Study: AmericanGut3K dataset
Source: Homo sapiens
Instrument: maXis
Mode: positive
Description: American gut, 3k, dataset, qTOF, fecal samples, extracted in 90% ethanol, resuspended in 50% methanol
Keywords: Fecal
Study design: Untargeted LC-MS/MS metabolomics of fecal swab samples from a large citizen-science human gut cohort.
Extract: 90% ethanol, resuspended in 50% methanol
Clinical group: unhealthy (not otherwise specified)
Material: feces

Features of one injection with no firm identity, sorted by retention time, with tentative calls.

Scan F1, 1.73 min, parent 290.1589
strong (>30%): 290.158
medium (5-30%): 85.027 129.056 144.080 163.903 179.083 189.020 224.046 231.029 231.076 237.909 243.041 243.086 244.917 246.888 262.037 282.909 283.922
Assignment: Ion formula probably C13H24NO6+. A better scan would help confirm this.

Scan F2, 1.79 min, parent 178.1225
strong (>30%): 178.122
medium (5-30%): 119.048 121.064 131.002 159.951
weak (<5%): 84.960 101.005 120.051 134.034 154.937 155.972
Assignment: Ion formula probably C11H16NO+.

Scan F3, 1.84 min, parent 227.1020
strong (>30%): 181.100 209.092 [C10H13N2O3+] 227.101 [precursor]
medium (5-30%): 84.043 86.097 [C5H12N+] 112.045 116.071 [C5H10NO2+] 136.055 137.967 163.135 181.952 186.956 198.972 203.000 204.962 210.099
weak (<5%): 197.106 211.112
Assignment: C10H15N2O4+; most likely C10H14N2O4 as [M+H]+. No structure assigned. A better scan would help confirm this. Estimated probability 0.73.

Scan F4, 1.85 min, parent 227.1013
strong (>30%): 116.071 [C5H10NO2+] 209.092 [C10H13N2O3+] 227.103 [precursor]
medium (5-30%): 84.041 85.048 135.947 153.953 181.098 182.096 188.067 205.014 210.093
weak (<5%): 136.079 177.033 178.000 184.989 203.995 220.016
Assignment: Tentatively Cyclo(Pro-Glu), O=C(O)CCC1NC(=O)C2CCCN2C1=O or a related isomer (C10H14N2O4, [M+H]+). A better scan would help confirm this. Estimated probability 0.55.
Possible structures for C10H14N2O4 [M+H]+ (probability): 0.55 Cyclo(Pro-Glu), O=C(O)CCC1NC(=O)C2CCCN2C1=O; 0.03 PyroGlu-Pro, O=C1CCC(C(=O)N2CCCC2C(=O)O)N1; 0.42 something else

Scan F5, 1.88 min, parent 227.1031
strong (>30%): 181.097 209.092 227.104
medium (5-30%): 84.043 116.072 182.100 210.092
weak (<5%): 114.971 117.072 125.039 159.968 163.939 167.049 186.956 187.132 191.183 199.046 211.094
Assignment: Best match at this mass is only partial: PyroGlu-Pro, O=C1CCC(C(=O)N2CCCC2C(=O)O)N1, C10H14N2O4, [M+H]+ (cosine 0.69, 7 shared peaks). Formula candidates: C10H15N2O4+ (score 0.89, explains 39%). Top candidate: [M+H]+ of C10H14N2O4. Assuming C10H15N2O4+: fragments: 209.092 C10H13N2O3+, 181.097 C9H13N2O2+, 84.043 C4H6NO+. Mass differences fit H2O to 209.092, CH2O2 to 181.097.

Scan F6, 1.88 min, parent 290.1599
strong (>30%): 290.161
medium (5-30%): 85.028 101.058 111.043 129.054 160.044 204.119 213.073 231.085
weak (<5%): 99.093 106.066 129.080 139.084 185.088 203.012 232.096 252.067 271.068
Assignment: Composition C13H24NO6+; not identified further. A better scan would help confirm this.

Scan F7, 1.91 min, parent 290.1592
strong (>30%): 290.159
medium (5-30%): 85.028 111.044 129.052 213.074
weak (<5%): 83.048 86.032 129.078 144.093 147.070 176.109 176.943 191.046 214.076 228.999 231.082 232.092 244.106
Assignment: C13H24NO6+; most likely C13H23NO6 as [M+H]+. No structure assigned.

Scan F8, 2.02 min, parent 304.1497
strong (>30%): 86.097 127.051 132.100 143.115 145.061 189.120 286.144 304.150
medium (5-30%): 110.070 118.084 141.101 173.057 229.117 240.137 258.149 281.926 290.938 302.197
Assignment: Ion formula probably C12H22N3O6+.

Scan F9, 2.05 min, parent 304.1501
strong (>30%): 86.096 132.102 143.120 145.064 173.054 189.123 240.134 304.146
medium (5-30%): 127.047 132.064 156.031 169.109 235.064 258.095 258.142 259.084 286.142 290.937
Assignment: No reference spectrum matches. No formula scored well. Mass differences fit CH2O2 + H2O to 240.134. Small ions: 173.054 C6H9N2O4+, 132.102 C6H14NO2+, 86.096 C5H12N+.

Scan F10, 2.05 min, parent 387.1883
strong (>30%): 215.139 [C10H19N2O3+] 387.183 [precursor]
medium (5-30%): 86.060 [C4H8NO+] 143.004 145.059 155.015 161.027 169.137 173.053 186.124 [C8H16N3O2+] 216.143 224.106 [C15H14NO+] 252.097 [C11H14N3O4+] 270.106 [C11H16N3O5+] 272.162 326.013 326.195 369.185
Assignment: C16H27N4O7+; most likely C16H26N4O7 as [M+H]+. No structure assigned. Class: Polypeptides. A better scan would help confirm this. Estimated probability 0.91.
Possible structures for C16H26N4O7 [M+H]+ (probability): 0.15 CC(C)C(NC(=O)C1CCCN1C(=O)CNC(=O)C(N)CC(=O)O)C(=O)O (in silico); 0.85 something else

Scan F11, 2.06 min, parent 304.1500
strong (>30%): 86.096 [C5H12N+] 127.050 [C5H7N2O2+] 132.102 [C6H14NO2+] 240.134 [C11H18N3O3+] 304.151 [precursor]
medium (5-30%): 118.086 [C5H12NO2+] 143.120 145.058 148.067 168.060 168.101 [C9H14NO2+] 173.059 [C11H9O2+] 189.115 241.133 258.147 269.131 281.934 286.138 [C12H20N3O5+]
Assignment: C12H22N3O6+; most likely C12H21N3O6 as [M+H]+. No structure assigned. Class: Carboxylic acids and derivatives. Estimated probability 0.71.
Possible structures for C12H21N3O6 [M+H]+ (probability): 0.15 Gly-Asp-Ile, CCC(C)C(NC(=O)C(CC(=O)O)NC(=O)CN)C(=O)O; 0.13 Gly-Asp-Leu, CC(C)CC(NC(=O)C(CC(=O)O)NC(=O)CN)C(=O)O; 0.11 Asp-Gly-Ile, CCC(C)C(NC(=O)CNC(=O)C(N)CC(=O)O)C(=O)O; 0.09 Asp-Gly-Leu, CC(C)CC(NC(=O)CNC(=O)C(N)CC(=O)O)C(=O)O; 0.52 something else

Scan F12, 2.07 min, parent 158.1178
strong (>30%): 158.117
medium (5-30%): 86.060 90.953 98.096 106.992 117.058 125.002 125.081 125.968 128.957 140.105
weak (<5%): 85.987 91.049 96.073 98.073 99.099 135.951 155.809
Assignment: Ion formula probably C8H16NO2+.

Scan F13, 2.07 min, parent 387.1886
strong (>30%): 215.138 [C10H19N2O3+] 387.188 [precursor]
medium (5-30%): 127.086 [C6H11N2O+] 145.062 155.081 [C7H11N2O2+] 216.142 224.101 [C10H14N3O3+] 252.095 270.113 272.161 341.183 [C15H25N4O5+] 351.168 369.176 [C16H25N4O6+] 370.181
weak (<5%): 323.170 [C15H23N4O4+] 335.102 345.072 352.173
Assignment: C16H27N4O7+; most likely C16H26N4O7 as [M+H]+. No structure assigned. Class: Polypeptides. Estimated probability 0.89.
Possible structures for C16H26N4O7 [M+H]+ (probability): 0.17 CC(C)C(NC(=O)C1CCCN1C(=O)CNC(=O)C(N)CC(=O)O)C(=O)O (in silico); 0.83 something else

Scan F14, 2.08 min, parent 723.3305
strong (>30%): 553.263 723.333 [precursor]
medium (5-30%): 171.077 [C7H11N2O3+] 189.087 268.128 286.136 [C7H20N5O7+] 287.146 420.193 438.204 456.208 554.274
weak (<5%): 143.080 [C6H11N2O2+] 186.076 284.145 365.187 553.209 [C24H33N4O11+] 555.268 610.280
Assignment: Ion formula probably C31H47N8O12+. Estimated probability 0.61.
Possible structures for C31H46N8O12 [M+H]+ (probability): 0.11 O=C(O)CNC(=O)C1CC(O)CN1C(=O)C1CCCN1C(=O)CNC(=O)C1CC(O)CN1C(=O)C1CCCN1C(=O)CNC(=O)C1CC(O)CN1 (in silico); 0.89 something else

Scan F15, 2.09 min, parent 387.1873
strong (>30%): 215.139 [C10H19N2O3+] 387.187 [precursor]
medium (5-30%): 145.063 [C10H9O+] 155.080 [C7H11N2O2+] 173.055 [C6H9N2O4+] 216.145 224.101 [C10H14N3O3+] 249.054 252.097 [C11H14N3O4+] 270.111 272.163 341.179 [C15H25N4O5+] 351.163 [C16H23N4O5+] 369.170
weak (<5%): 116.069 127.084 225.103 335.102
Assignment: C16H27N4O7+; most likely C16H26N4O7 as [M+H]+. No structure assigned. Class: Polypeptides. Estimated probability 0.89.
Possible structures for C16H26N4O7 [M+H]+ (probability): 0.17 CC(C)C(NC(=O)C1CCCN1C(=O)CNC(=O)C(N)CC(=O)O)C(=O)O (in silico); 0.83 something else

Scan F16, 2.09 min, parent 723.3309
strong (>30%): 553.261 723.329 [precursor]
medium (5-30%): 171.076 [C7H11N2O3+] 189.087 [C7H13N2O4+] 286.137 438.197 456.211 [C24H30N3O6+] 554.267 610.286
weak (<5%): 143.082 [C6H11N2O2+] 268.130 [C13H14N7+] 269.132 287.144 381.174 382.178 457.222 535.251 555.267
Assignment: Ion formula probably C31H47N8O12+. Estimated probability 0.61.
Possible structures for C31H46N8O12 [M+H]+ (probability): 0.11 O=C(O)CNC(=O)C1CC(O)CN1C(=O)C1CCCN1C(=O)CNC(=O)C1CC(O)CN1C(=O)C1CCCN1C(=O)CNC(=O)C1CC(O)CN1 (in silico); 0.89 something else

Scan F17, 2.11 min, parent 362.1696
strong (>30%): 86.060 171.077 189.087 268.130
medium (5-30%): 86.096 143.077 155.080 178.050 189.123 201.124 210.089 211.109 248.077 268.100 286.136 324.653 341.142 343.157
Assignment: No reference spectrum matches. No formula scored well. Small ions: 86.096 C5H12N+, 86.060 C4H8NO+. Often a marker: 86.096 (leucine or isoleucine immonium); isomers are possible.

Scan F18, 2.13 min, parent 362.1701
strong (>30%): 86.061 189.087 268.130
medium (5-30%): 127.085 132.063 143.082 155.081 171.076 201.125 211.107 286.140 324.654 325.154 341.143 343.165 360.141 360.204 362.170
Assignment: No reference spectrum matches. Formula candidates: C18H24N3O5+ (score 0.59, explains 53%). Top candidate: [M+H]+ of C18H23N3O5. Assuming C18H24N3O5+: assigned ions: 286.140 C12H20N3O5+, 268.130 C12H18N3O4+, 211.107 C10H15N2O3+, 189.087 C7H13N2O4+, 171.076 C7H11N2O3+, 155.081 C7H11N2O2+, 86.061 C4H8NO+.

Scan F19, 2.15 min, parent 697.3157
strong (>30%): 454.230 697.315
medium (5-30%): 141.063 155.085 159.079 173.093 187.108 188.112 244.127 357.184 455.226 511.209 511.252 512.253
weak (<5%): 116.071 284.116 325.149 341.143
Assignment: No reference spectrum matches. No formula scored well. Small ions: 155.085 C12H11+, 116.071 C5H10NO2+.

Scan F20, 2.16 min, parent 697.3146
strong (>30%): 697.314 [precursor]
medium (5-30%): 155.080 [C7H11N2O2+] 187.074 187.107 [C8H15N2O3+] 244.129 268.128 [C12H18N3O4+] 357.174 454.188 454.230 455.229 511.254
weak (<5%): 141.062 142.050 [C6H8NO3+] 159.075 245.944 313.145 358.181 512.214
Assignment: C29H45N8O12+; most likely C29H44N8O12 as [M+H]+. No structure assigned. Estimated probability 0.76.

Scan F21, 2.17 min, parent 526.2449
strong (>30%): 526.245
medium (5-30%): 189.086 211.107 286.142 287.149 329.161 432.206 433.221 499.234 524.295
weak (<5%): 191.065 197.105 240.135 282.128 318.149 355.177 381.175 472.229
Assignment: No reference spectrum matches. No formula scored well. Mass differences fit HCN to 499.234.

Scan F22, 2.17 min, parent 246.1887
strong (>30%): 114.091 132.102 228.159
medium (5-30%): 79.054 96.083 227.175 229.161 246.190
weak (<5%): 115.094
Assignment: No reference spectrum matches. No formula scored well.

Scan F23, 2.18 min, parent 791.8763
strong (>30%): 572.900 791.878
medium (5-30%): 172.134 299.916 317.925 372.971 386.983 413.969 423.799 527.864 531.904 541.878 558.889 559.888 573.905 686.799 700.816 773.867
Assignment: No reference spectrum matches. No formula scored well. Mass differences fit H2O to 773.867. Small ions: 172.134 C9H18NO2+.

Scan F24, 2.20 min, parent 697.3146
strong (>30%): 454.229 697.316 [precursor]
medium (5-30%): 132.064 141.067 171.076 [C7H11N2O3+] 187.070 [C7H11N2O4+] 187.107 [C8H15N2O3+] 268.133 [C17H18NO2+] 357.184 383.155 455.230 511.217 511.252 512.253 [C19H38N5O11+]
weak (<5%): 173.094 [C10H11N3+•] 240.101 [C15H14NO2+] 244.130 [C11H14N7+] 417.204
Assignment: C29H45N8O12+; most likely C29H44N8O12 as [M+H]+. No structure assigned. A better scan would help confirm this. Estimated probability 0.75.

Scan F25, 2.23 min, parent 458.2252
strong (>30%): 215.138 [C10H19N2O3+] 272.162 458.225 [precursor]
medium (5-30%): 127.087 154.120 155.082 [C7H11N2O2+] 159.077 172.134 [C9H18NO2+] 173.141 187.069 [C5H9N5O3+•] 216.144 273.166 367.195 [C17H27N4O5+] 412.221 440.211 [C19H30N5O7+]
weak (<5%): 137.093 173.091 359.159
Assignment: Ion formula probably C19H32N5O8+. Estimated probability 0.82.
